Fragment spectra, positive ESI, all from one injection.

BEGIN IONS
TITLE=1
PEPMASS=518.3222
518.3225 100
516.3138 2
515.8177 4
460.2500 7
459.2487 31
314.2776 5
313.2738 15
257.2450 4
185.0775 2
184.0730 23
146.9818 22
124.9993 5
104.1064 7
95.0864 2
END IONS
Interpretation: A weak lead: LPC 16:0, C24H50NO7P, [M+Na]+. tR 6.7 min.
Fragment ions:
m/z 104.1064 C5H14NO+
m/z 146.9818 C2H5NaO4P+
m/z 313.2738 C19H37O3+
m/z 459.2487 C21H41NaO7P+
m/z 518.3225 precursor

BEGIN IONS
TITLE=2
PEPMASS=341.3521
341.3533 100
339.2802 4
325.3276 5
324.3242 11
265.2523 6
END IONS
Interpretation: Ion formula probably C21H45N2O+. tR 6.9 min.

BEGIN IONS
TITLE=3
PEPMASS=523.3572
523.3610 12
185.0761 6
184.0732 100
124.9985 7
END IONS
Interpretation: Ion formula probably C26H53NO7P+. Likely class: Glycerophospholipids. The selected precursor is its M+1 isotope peak. tR 7.0 min.

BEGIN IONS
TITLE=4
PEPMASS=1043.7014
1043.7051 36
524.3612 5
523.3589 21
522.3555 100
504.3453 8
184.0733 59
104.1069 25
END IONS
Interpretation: Composition C52H105N2O14P2+; not identified further. Much of the strong signal is not assigned to this ion. tR 7.2 min.

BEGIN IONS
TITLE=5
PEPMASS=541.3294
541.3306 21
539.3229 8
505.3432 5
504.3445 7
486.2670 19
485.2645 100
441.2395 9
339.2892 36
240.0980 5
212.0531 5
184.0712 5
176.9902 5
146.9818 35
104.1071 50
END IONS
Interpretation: Mass differences fit C4H8 to 485.2645. Small ions: 104.1071 C5H14NO+. Commonly read as 104.1071 (choline), though other structures fit. tR 7.2 min.

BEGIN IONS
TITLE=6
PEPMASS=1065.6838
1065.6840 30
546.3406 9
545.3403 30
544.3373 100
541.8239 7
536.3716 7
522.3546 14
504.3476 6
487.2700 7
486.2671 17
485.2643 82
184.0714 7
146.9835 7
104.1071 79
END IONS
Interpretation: Composition C52H104N2NaO14P2+; not identified further. Likely class: Glycerophospholipids. tR 7.2 min.
Fragment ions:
m/z 104.1071 C5H14NO+
m/z 1065.6840 precursor

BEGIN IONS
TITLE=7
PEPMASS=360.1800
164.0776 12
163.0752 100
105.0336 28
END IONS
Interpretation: [M+NH4]+ of C20H22O5; best candidate, uncertain: Di(propylene glycol) dibenzoate, CC(COCC(C)OC(=O)c1ccccc1)OC(=O)c1ccccc1. Likely class: Benzene and substituted derivatives. tR 7.4 min.
Fragment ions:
m/z 105.0336 C7H5O+
m/z 163.0752 C10H11O2+
Possible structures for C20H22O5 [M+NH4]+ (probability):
Di(propylene glycol) dibenzoate, CC(COCC(C)OC(=O)c1ccccc1)OC(=O)c1ccccc1 0.63
2-(2-benzoyloxypropoxy)propyl benzoate, CC(COC(=O)c1ccccc1)OCC(C)OC(=O)c1ccccc1 0.14
2-(1-benzoyloxypropan-2-yloxy)propyl benzoate, CC(COC(=O)c1ccccc1)OC(C)COC(=O)c1ccccc1 0.06
3-(3-benzoyloxypropoxy)propyl benzoate, O=C(OCCCOCCCOC(=O)c1ccccc1)c1ccccc1 0.04
not listed 0.13

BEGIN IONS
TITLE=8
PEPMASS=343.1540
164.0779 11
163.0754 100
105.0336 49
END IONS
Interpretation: [M+H]+ of C20H22O5; best candidate, uncertain: Di(propylene glycol) dibenzoate, CC(COCC(C)OC(=O)c1ccccc1)OC(=O)c1ccccc1. Likely class: Benzene and substituted derivatives. tR 7.4 min.
Fragment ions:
m/z 105.0336 C7H5O+
m/z 163.0754 C10H11O2+
Possible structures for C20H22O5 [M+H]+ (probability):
Di(propylene glycol) dibenzoate, CC(COCC(C)OC(=O)c1ccccc1)OC(=O)c1ccccc1 0.61
2-(2-benzoyloxypropoxy)propyl benzoate, CC(COC(=O)c1ccccc1)OCC(C)OC(=O)c1ccccc1 0.11
3-(3-benzoyloxypropoxy)propyl benzoate, O=C(OCCCOCCCOC(=O)c1ccccc1)c1ccccc1 0.10
2-(1-benzoyloxypropan-2-yloxy)propyl benzoate, CC(COC(=O)c1ccccc1)OC(C)COC(=O)c1ccccc1 0.09
not listed 0.09

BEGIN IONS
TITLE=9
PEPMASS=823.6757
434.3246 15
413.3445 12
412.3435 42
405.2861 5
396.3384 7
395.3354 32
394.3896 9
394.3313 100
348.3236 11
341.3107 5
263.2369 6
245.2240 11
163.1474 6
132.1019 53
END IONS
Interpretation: Ion formula probably C48H91N2O8+. Another ion of the same compound would help confirm this. tR 7.7 min.
Fragment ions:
m/z 132.1019 C6H14NO2+
m/z 163.1474 C12H19+
m/z 263.2369 C18H31O+
m/z 348.3236 C23H42NO+
m/z 394.3313 C24H44NO3+
m/z 434.3246 C26H44NO4+

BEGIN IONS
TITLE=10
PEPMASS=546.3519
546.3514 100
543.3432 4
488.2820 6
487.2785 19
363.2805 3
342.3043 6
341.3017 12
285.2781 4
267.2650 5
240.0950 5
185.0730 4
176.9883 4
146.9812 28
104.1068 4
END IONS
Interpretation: C26H54NNaO7P+; most likely C26H54NO7P as [M+Na]+. No structure assigned. Likely class: Glycerophospholipids. tR 7.8 min.
Fragment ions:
m/z 104.1068 C5H14NO+
m/z 146.9812 C2H5NaO4P+
m/z 285.2781 C18H37O2+
m/z 487.2785 C23H45NaO7P+
m/z 546.3514 precursor

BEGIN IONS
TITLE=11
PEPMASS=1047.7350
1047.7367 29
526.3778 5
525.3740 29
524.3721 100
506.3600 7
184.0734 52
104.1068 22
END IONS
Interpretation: Composition C52H109N2O14P2+; not identified further. Much of the strong signal is not assigned to this ion. tR 7.9 min.

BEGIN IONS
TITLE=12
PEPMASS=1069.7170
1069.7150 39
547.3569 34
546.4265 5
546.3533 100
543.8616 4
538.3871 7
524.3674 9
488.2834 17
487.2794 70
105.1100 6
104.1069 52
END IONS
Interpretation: Composition C52H108N2NaO14P2+; not identified further. tR 7.9 min.

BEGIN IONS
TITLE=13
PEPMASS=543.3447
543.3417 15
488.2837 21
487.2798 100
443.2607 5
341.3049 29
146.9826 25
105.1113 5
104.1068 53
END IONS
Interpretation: Mass differences fit C4H8 to 487.2798. Small ions: 104.1068 C5H14NO+. Commonly read as 104.1068 (choline), though other structures fit. tR 8.0 min.

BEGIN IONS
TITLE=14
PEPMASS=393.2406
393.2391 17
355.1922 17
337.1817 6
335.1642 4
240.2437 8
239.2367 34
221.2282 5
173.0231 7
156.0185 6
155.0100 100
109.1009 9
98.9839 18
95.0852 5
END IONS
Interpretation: Ion formula probably C19H38O6P+. tR 8.2 min.
Fragment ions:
m/z 95.0852 C7H11+
m/z 98.9839 H4O4P+
m/z 109.1009 C8H13+
m/z 155.0100 C3H8O5P+
m/z 239.2367 C16H31O+
m/z 393.2391 precursor
Possible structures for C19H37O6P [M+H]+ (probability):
CPA(16:0/0:0), CCCCCCCCCCCCCCCC(=O)OCC1COP(=O)(O)O1 0.44
not listed 0.56

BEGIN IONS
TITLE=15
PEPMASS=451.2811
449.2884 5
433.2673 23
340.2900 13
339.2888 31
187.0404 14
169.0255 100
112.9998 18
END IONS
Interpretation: Tentatively CCCCCCCCC=CCCCCCCCC(=O)OCC(O)COP(=O)(O)OC or a related isomer (C22H43O7P, [M+H]+). Likely class: Glycerophospholipids. tR 8.2 min.
Fragment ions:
m/z 112.9998 CH6O4P+
m/z 169.0255 C4H10O5P+
m/z 339.2888 C21H39O3+
Possible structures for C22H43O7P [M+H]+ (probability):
CCCCCCCCC=CCCCCCCCC(=O)OCC(O)COP(=O)(O)OC 0.64
CCCCCCCCC=CCCCCCCCC(=O)OC(CO)COP(=O)(O)OC 0.07
not listed 0.29

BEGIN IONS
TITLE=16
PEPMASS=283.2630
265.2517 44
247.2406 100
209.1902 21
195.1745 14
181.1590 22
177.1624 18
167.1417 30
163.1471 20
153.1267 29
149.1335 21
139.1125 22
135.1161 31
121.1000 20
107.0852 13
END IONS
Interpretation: C18H35O2+; most likely C18H34O2 as [M+H]+. No structure assigned. Likely class: Fatty Acyls. tR 8.2 min.
Fragment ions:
m/z 107.0852 C8H11+
m/z 121.1000 C9H13+
m/z 135.1161 C10H15+
m/z 153.1267 C10H17O+
m/z 167.1417 C11H19O+
m/z 181.1590 C12H21O+
m/z 195.1745 C13H23O+
m/z 209.1902 C14H25O+
m/z 247.2406 C18H31+
m/z 265.2517 C18H33O+

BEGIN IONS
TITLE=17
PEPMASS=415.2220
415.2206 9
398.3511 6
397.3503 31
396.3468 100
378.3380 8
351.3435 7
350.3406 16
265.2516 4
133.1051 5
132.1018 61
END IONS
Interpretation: Ion formula probably C19H37NaO6P+. Another ion of the same compound would help confirm this. Much of the strong signal is not assigned to this ion. tR 8.2 min.

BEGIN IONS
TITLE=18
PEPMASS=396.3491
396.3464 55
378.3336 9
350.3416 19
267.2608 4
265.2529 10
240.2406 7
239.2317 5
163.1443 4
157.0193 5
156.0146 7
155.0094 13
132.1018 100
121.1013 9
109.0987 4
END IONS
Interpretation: Ion formula probably C24H46NO3+. This scan alone may not settle the call. tR 8.2 min.
Fragment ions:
m/z 121.1013 C9H13+
m/z 132.1018 C6H14NO2+
m/z 265.2529 C18H33O+
m/z 350.3416 C23H44NO+
m/z 378.3336 C24H44NO2+
m/z 396.3464 precursor

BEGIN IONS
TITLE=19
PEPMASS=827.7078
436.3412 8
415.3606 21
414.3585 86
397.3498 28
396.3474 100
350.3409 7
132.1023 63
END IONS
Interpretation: Ion formula probably C48H95N2O8+. Another ion of the same compound would help confirm this. tR 8.3 min.
Fragment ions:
m/z 132.1023 C6H14NO2+
m/z 350.3409 C23H44NO+
m/z 396.3474 C24H46NO3+
m/z 414.3585 C24H48NO4+
m/z 436.3412 C26H46NO4+

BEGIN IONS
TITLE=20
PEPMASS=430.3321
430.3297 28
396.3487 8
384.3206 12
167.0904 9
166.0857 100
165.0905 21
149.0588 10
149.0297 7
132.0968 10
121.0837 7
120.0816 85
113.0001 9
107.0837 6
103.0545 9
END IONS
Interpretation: Ion formula probably C27H44NO3+. This scan alone may not settle the call. tR 8.3 min.
Fragment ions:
m/z 103.0545 C8H7+
m/z 149.0588 C9H9O2+
m/z 165.0905 C10H13O2+
m/z 166.0857 C9H12NO2+
m/z 430.3297 precursor

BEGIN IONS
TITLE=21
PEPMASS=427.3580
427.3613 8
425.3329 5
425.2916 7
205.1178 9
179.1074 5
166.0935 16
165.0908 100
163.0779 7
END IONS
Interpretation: Composition C29H47O2+; not identified further. Likely class: Prenol lipids. This scan alone may not settle the call. tR 8.3 min.
Fragment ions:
m/z 165.0908 C10H13O2+
Possible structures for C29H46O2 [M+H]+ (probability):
CC(C)=CCCC(C)=CCCC(C)CCCC1(C)CCc2c(C)c(O)c(C)c(C)c2O1 0.42
CC(C)=CCCC(C)=CCCC(C)=CCCC(C)CCc1c(C)c(O)c(C)c(C)c1O 0.06
not listed 0.52

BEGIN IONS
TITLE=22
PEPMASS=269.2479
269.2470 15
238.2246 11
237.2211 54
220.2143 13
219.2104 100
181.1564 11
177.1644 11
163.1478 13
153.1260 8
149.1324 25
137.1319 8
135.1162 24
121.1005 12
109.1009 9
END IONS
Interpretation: C17H33O2+; most likely C17H32O2 as [M+H]+. No structure assigned. Likely class: Fatty Acyls. tR 8.5 min.
Fragment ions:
m/z 109.1009 C8H13+
m/z 121.1005 C9H13+
m/z 135.1162 C10H15+
m/z 137.1319 C10H17+
m/z 219.2104 C16H27+
m/z 237.2211 C16H29O+
m/z 269.2470 precursor

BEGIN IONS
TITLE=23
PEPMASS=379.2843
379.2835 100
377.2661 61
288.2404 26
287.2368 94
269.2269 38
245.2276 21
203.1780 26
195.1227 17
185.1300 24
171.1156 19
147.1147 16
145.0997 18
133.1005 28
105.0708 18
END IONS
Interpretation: C23H39O4+; most likely C23H38O4 as [M+H]+. No structure assigned. tR 8.7 min.
Fragment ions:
m/z 133.1005 C10H13+
m/z 171.1156 C13H15+
m/z 203.1780 C15H23+
m/z 269.2269 C20H29+
m/z 287.2368 C20H31O+
m/z 379.2835 precursor

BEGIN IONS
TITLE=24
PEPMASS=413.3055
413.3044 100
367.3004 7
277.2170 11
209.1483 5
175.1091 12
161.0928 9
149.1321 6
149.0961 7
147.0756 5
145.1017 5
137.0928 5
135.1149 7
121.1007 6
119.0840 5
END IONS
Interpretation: C27H41O3+; most likely C27H40O3 as [M+H]+. No structure assigned. tR 8.7 min.

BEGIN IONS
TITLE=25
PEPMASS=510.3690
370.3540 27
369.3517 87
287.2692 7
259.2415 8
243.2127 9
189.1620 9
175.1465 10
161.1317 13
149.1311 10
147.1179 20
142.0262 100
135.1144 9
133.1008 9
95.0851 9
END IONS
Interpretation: Tentatively CC(C)CCCC(C)C1CCC2C3CC=C4CC(OP(=O)(O)OCCN)CCC4(C)C3CCC12C or a related isomer (C29H52NO4P, [M+H]+). Likely class: Steroids and steroid derivatives. This scan alone may not settle the call. tR 8.8 min.
Fragment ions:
m/z 95.0851 C7H11+
m/z 133.1008 C10H13+
m/z 142.0262 C2H9NO4P+
m/z 161.1317 C12H17+
m/z 259.2415 C19H31+
m/z 369.3517 C27H45+
Possible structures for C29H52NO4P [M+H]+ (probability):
CC(C)CCCC(C)C1CCC2C3CC=C4CC(OP(=O)(O)OCCN)CCC4(C)C3CCC12C 0.29
not listed 0.71

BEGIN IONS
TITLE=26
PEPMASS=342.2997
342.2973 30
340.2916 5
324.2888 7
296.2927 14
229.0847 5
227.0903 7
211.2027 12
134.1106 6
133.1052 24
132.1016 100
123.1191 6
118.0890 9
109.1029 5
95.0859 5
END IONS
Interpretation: C20H40NO3+; most likely C20H39NO3 as [M+H]+. No structure assigned. Likely class: Carboxylic acids and derivatives. This scan alone may not settle the call. tR 8.9 min.
Fragment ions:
m/z 95.0859 C7H11+
m/z 132.1016 C6H14NO2+
m/z 296.2927 C19H38NO+
m/z 324.2888 C20H38NO2+

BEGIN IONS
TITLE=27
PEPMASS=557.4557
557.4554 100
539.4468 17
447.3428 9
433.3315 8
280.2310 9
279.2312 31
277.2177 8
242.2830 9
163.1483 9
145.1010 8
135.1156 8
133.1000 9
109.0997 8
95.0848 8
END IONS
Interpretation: Ion formula probably C36H61O4+. tR 8.9 min.
Fragment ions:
m/z 95.0848 C7H11+
m/z 133.1000 C10H13+
m/z 135.1156 C10H15+
m/z 145.1010 C11H13+
m/z 163.1483 C12H19+
m/z 279.2312 C18H31O2+
m/z 433.3315 C27H45O4+
m/z 539.4468 C36H59O3+
m/z 557.4554 precursor

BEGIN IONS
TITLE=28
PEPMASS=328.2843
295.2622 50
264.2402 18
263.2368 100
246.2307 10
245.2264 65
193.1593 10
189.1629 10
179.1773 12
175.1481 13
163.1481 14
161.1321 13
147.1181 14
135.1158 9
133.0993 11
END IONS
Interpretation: Ion formula probably C19H38NO3+. tR 8.9 min.
Fragment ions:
m/z 135.1158 C10H15+
m/z 161.1321 C12H17+
m/z 163.1481 C12H19+
m/z 175.1481 C13H19+
m/z 245.2264 C18H29+
m/z 263.2368 C18H31O+

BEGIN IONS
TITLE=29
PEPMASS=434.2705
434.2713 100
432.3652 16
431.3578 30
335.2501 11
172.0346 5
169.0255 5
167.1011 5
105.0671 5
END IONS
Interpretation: Composition C23H41NNaO3S+; not identified further. Another ion of the same compound would help confirm this. tR 9.0 min.

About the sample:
Organism: Homo sapiens
Mass spectrometer: maXis
Study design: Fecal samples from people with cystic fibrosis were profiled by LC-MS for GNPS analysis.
Material: feces
Clinical group: cystic fibrosis
Project: CF Fecal study
